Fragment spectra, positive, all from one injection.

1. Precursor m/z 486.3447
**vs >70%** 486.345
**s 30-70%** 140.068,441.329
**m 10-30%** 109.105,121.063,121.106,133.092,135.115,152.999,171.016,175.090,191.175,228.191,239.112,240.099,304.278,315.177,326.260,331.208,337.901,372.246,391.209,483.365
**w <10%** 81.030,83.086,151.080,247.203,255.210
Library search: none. No confident formula. tR 397 s.

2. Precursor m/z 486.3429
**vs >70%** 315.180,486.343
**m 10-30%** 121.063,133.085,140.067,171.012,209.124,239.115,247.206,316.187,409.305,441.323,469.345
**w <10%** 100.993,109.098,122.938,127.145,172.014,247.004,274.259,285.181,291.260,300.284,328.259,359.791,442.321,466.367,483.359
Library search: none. No confident formula. Precursor loses CH3NO to 441.323. tR 399 s.

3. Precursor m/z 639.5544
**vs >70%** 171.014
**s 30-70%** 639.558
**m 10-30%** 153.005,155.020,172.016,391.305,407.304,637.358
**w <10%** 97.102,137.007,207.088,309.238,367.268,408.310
Ion formula probably C39H75O6+. This scan alone may not settle the call. Much of the strong signal is not assigned to this ion. tR 398 s.

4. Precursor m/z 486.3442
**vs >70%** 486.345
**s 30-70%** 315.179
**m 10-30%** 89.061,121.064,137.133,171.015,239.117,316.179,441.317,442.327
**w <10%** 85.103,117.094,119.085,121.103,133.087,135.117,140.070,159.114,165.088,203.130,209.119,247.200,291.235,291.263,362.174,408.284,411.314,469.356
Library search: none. No confident formula. Fragments with one fitting formula: 137.133 C10H17+, 135.117 C10H15+, 119.085 C9H11+. tR 400 s.

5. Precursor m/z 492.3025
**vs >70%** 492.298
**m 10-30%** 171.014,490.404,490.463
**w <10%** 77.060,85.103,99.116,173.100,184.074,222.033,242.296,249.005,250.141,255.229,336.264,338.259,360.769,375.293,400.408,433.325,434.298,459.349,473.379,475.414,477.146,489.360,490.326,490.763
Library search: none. No confident formula. Fragments with one fitting formula: 99.116 C7H15+, 77.060 C3H9O2+. tR 400 s.

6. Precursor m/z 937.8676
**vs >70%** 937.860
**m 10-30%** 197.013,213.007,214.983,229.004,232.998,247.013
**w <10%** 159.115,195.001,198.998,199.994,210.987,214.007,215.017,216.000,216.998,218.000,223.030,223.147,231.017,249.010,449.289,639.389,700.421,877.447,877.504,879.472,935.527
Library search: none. No confident formula. tR 400 s.

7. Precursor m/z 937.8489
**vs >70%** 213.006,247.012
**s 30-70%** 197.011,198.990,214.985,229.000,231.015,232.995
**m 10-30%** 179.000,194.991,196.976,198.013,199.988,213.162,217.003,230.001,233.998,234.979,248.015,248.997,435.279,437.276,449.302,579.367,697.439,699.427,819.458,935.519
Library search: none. No confident formula. tR 399 s.

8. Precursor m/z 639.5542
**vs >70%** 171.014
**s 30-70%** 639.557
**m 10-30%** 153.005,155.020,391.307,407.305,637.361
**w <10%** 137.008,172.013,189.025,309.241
Ion formula probably C39H75O6+. This scan alone may not settle the call. Much of the strong signal is not assigned to this ion. tR 400 s.

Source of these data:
Acquired on: maXis
Study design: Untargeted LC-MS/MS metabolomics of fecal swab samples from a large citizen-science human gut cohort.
This injection: run type: blank
Dataset: AmericanGut3K dataset
Tags: Fecal
Repository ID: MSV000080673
